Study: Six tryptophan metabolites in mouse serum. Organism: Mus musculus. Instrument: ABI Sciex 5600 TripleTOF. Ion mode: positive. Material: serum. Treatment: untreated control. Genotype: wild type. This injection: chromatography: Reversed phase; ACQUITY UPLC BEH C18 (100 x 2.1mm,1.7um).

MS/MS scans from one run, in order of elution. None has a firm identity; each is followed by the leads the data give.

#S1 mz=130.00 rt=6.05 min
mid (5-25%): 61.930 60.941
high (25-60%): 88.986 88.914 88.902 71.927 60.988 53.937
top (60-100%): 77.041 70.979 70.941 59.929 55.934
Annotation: Likely inorganic or metal-containing ion.

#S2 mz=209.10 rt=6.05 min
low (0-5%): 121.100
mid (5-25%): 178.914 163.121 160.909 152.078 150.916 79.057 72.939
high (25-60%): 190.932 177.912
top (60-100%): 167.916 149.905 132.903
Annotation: Likely inorganic or metal-containing ion.

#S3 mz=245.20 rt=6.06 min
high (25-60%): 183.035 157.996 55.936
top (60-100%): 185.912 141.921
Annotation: Likely inorganic or metal-containing ion. This scan alone may not settle the call.

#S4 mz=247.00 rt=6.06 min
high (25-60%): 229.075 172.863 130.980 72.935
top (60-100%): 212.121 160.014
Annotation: Likely inorganic or metal-containing ion. This scan alone may not settle the call.

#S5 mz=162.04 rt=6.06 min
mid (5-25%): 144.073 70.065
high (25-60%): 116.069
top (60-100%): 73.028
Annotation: No confident formula. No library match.

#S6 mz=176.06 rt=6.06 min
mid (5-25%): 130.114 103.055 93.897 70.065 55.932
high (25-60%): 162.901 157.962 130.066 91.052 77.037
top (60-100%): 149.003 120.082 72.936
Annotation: Likely inorganic or metal-containing ion. This scan alone may not settle the call.

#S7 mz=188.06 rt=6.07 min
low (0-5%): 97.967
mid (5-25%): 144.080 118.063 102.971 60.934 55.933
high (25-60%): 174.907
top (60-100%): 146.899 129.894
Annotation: Likely inorganic or metal-containing ion.

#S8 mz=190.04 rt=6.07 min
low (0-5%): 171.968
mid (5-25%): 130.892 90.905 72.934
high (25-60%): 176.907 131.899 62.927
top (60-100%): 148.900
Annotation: Likely inorganic or metal-containing ion. This scan alone may not settle the call.

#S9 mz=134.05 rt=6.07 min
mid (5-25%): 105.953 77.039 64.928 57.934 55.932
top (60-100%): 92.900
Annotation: Likely inorganic or metal-containing ion.

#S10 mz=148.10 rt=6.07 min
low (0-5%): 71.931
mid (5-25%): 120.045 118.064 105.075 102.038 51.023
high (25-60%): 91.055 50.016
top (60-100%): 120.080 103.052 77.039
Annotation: No confident formula. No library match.

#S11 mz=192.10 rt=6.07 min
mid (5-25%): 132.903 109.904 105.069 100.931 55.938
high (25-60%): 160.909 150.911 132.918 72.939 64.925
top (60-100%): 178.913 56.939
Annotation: Likely inorganic or metal-containing ion.

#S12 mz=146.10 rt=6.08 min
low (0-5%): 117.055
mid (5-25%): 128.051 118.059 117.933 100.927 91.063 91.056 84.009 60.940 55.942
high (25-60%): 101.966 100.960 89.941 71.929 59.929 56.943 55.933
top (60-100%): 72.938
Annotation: Likely inorganic or metal-containing ion.

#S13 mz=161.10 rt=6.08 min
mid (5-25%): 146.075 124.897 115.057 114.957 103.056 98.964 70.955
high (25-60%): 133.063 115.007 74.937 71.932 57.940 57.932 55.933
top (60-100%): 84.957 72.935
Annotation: Likely inorganic or metal-containing ion. This scan alone may not settle the call.

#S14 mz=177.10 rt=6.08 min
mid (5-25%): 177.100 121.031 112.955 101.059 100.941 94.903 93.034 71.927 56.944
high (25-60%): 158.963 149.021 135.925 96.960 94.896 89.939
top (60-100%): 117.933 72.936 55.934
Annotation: Likely inorganic or metal-containing ion.

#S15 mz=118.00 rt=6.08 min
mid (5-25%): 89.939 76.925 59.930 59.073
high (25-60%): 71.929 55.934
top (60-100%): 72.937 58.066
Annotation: Likely inorganic or metal-containing ion.

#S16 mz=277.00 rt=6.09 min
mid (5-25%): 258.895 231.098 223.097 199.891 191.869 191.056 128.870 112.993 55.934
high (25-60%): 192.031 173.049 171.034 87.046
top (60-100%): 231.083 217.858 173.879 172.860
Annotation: Likely inorganic or metal-containing ion. This scan alone may not settle the call.

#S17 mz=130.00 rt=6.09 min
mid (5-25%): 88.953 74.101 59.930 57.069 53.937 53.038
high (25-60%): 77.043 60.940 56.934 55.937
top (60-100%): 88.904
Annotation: Likely inorganic or metal-containing ion.

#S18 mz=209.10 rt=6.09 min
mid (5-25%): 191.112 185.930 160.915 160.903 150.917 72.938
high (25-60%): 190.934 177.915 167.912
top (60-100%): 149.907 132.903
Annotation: Likely inorganic or metal-containing ion.

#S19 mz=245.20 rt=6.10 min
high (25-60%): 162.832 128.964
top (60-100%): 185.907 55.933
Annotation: Likely inorganic or metal-containing ion. This scan alone may not settle the call.

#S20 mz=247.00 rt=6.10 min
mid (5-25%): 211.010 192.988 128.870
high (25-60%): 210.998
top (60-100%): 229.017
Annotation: Likely inorganic or metal-containing ion. This scan alone may not settle the call.

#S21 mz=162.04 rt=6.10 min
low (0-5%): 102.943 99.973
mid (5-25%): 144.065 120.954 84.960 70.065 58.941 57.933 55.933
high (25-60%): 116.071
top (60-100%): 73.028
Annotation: No confident formula. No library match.

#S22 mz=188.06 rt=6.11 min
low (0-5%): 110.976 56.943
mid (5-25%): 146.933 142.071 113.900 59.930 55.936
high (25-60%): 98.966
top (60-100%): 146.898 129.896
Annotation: Likely inorganic or metal-containing ion.

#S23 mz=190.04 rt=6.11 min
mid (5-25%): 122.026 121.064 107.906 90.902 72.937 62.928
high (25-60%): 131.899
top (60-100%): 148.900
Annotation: Likely inorganic or metal-containing ion.

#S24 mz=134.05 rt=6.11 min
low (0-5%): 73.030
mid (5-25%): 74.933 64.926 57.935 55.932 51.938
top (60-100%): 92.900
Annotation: Likely inorganic or metal-containing ion.

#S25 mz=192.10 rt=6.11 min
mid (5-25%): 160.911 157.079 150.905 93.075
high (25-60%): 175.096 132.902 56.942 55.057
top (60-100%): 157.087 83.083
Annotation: Likely inorganic or metal-containing ion. This scan alone may not settle the call.
